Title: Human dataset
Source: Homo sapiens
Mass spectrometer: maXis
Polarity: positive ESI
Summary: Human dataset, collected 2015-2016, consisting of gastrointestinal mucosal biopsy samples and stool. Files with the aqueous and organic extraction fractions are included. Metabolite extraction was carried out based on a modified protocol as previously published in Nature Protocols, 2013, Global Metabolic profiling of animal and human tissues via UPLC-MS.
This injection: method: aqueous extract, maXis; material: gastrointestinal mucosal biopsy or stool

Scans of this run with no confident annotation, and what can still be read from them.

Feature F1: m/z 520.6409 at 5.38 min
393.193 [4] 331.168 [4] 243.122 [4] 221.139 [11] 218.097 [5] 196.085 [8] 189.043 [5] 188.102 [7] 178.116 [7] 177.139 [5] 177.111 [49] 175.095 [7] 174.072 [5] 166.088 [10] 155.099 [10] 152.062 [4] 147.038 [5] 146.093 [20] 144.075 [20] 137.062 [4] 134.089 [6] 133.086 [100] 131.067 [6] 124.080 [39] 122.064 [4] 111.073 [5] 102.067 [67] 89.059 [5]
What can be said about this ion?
Low-mass fragments fit 144.075 C5H10N3O2+, 89.059 C4H9O2+.

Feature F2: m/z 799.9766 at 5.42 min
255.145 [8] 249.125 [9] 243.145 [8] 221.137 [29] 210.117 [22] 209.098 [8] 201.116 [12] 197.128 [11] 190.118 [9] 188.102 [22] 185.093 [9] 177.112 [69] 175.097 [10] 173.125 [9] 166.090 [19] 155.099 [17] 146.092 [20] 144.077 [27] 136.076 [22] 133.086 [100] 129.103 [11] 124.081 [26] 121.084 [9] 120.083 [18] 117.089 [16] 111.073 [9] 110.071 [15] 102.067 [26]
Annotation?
Low-mass fragments fit 136.076 C8H10NO+, 129.103 C6H13N2O+.

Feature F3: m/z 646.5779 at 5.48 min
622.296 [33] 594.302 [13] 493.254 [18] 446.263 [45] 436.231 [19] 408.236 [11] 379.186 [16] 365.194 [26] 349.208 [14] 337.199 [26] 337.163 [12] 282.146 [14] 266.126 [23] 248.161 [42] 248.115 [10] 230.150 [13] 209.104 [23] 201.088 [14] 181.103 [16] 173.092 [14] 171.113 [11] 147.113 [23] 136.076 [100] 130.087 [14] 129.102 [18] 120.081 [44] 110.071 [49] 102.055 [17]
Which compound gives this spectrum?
Low-mass fragments fit 130.087 C6H12NO2+, 120.081 C8H10N+, 102.055 C4H8NO2+.

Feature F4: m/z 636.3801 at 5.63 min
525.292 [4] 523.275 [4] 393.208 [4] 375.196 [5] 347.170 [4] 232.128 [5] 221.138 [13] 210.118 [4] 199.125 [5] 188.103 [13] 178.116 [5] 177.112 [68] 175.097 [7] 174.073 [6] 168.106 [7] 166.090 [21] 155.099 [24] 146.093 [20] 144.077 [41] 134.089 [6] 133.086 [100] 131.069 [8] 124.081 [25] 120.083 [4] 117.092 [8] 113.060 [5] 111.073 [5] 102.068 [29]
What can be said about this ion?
Low-mass fragments fit 117.092 C6H13O2+, 113.060 C6H9O2+.

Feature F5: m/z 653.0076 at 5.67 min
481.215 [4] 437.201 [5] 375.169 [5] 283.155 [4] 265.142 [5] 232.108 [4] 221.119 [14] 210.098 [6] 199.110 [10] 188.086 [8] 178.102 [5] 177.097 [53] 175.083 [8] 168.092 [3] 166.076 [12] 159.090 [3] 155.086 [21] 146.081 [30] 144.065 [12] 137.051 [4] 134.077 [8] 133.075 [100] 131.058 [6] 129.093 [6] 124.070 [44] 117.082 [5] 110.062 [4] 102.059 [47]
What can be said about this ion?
Low-mass fragments fit 155.086 C12H11+, 146.081 C6H12NO3+.

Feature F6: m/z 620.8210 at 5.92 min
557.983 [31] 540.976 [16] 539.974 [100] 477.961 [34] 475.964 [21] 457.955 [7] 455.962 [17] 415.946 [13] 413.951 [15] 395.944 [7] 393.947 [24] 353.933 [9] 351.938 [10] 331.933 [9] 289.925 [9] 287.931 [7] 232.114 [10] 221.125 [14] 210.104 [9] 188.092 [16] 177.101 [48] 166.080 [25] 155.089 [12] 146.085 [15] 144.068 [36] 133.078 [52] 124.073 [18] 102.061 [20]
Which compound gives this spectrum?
Reads as inorganic or metal-containing ion. This scan alone may not settle the call. (p = 0.69)

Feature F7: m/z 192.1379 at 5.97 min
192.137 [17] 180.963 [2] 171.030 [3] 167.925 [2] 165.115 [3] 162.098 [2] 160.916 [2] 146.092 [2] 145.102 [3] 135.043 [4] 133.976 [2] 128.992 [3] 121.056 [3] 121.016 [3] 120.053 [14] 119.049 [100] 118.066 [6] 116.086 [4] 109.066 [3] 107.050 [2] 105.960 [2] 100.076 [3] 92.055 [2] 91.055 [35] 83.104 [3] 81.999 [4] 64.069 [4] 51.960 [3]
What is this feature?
The ion is C12H18NO+. Likely class: Benzene and substituted derivatives. This scan alone may not settle the call. (p = 0.98).
Peak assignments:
- 192.137 = precursor
- 119.049 = C8H7O+
- 91.055 = C7H7+

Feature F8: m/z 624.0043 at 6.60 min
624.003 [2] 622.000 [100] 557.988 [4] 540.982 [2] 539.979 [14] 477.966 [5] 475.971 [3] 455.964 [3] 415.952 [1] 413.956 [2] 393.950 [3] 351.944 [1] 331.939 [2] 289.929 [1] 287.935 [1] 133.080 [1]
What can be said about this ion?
Reads as inorganic or metal-containing ion. (p = 0.80)

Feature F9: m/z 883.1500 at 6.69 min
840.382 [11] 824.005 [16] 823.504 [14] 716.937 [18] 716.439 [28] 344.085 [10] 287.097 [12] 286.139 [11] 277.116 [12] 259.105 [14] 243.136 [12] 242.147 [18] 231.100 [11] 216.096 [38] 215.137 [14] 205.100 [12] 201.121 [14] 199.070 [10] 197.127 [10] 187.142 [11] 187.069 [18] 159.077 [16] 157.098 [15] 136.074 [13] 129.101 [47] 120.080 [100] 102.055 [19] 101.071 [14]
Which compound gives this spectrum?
Low-mass fragments fit 102.055 C4H8NO2+, 101.071 C4H9N2O+.

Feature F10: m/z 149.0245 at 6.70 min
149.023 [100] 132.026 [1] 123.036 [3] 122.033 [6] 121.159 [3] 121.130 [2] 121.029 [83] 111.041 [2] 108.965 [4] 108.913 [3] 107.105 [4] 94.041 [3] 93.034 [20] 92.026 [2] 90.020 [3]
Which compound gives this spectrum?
Losses from the precursor: CO to 121.029. Low-mass fragments fit 93.034 C6H5O+.

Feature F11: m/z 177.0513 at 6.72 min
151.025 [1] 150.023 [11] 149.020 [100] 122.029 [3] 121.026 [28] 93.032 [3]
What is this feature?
Best ion formula, uncertain: C8H10NaO3+. This scan alone may not settle the call. (p = 0.77).
Peak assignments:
- 149.020 = C6H6NaO3+
- 121.026 = C5H6NaO2+

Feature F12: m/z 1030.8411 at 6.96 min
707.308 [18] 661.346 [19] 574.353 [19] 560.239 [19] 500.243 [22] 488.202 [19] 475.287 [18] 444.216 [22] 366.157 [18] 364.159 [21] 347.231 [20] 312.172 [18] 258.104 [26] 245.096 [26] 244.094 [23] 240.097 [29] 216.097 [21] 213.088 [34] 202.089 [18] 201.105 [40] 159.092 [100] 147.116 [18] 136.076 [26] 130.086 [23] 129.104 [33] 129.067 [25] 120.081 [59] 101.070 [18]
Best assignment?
Low-mass fragments fit 120.081 C8H10N+, 101.070 C4H9N2O+.

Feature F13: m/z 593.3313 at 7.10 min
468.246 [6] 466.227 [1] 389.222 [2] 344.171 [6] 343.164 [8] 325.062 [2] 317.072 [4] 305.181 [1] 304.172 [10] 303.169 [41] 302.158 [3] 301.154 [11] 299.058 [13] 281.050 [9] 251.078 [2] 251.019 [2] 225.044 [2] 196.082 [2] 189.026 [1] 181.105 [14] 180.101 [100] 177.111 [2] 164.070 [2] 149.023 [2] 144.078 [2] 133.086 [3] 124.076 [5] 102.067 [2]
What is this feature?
Tentatively Urobilinogen, CCC1=C(C)C(Cc2[nH]c(Cc3[nH]c(CC4NC(=O)C(C)=C4CC)c(C)c3CCC(=O)O)c(CCC(=O)O)c2C)NC1=O (C33H44N4O6, [M+H]+). Likely class: Tetrapyrroles and derivatives. (p = 0.61).
Peak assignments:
- 468.246 = C26H34N3O5+
- 343.164 = C19H23N2O4+
- 303.169 = C17H23N2O3+
- 301.154 = C17H21N2O3+
- 281.050 = C10H9N4O6+
- 180.101 = C10H14NO2+
- 124.076 = C7H10NO+
Ranked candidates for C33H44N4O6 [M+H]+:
- Urobilinogen, CCC1=C(C)C(Cc2[nH]c(Cc3[nH]c(CC4NC(=O)C(C)=C4CC)c(C)c3CCC(=O)O)c(CCC(=O)O)c2C)NC1=O (0.61)
- CCC1=C(C)C(Cc2[nH]c(Cc3[nH]c(CC4NC(=O)C(CC)=C4C)c(C)c3CCC(=O)O)c(CCC(=O)O)c2C)NC1=O (0.06)
- something else (0.33)

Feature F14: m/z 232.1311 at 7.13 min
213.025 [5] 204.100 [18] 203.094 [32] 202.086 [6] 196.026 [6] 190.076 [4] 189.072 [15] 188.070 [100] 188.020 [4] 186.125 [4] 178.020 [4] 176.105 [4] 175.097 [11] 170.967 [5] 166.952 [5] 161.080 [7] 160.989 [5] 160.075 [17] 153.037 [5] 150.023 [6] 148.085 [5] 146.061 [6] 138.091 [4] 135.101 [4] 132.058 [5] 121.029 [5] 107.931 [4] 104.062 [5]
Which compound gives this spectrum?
[M+H]+ of C14H17NO2, probably 7-Diethylamino-4-methylcoumarin, CCN(CC)c1ccc2c(C)cc(=O)oc2c1. Likely class: Coumarins and derivatives. (p = 0.75).
Peak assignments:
- 204.100 = C12H14NO2+
- 202.086 = C12H12NO2+
- 188.070 = C11H10NO2+
- 176.105 = C11H14NO+
- 160.075 = C10H10NO+
- 146.061 = C9H8NO+
- 138.091 = C8H12NO+
- 121.029 = C7H5O2+
Ranked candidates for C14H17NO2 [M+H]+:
- 7-Diethylamino-4-methylcoumarin, CCN(CC)c1ccc2c(C)cc(=O)oc2c1 (0.75)
- something else (0.25)

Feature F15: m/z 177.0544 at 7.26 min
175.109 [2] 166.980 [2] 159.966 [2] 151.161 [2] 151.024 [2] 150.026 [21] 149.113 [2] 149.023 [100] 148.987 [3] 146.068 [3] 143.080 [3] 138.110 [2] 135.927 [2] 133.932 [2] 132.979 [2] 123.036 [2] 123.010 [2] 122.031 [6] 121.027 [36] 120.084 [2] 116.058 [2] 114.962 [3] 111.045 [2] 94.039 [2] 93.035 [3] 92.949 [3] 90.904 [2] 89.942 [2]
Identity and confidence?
The ion is C10H9O3+. This scan alone may not settle the call. (p = 0.98).
Peak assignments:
- 149.023 = C8H5O3+
- 121.027 = C7H5O2+
Ranked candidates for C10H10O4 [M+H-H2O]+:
- Monoethyl phthalate, CCOC(=O)c1ccccc1C(=O)O (0.32)
- something else (0.68)
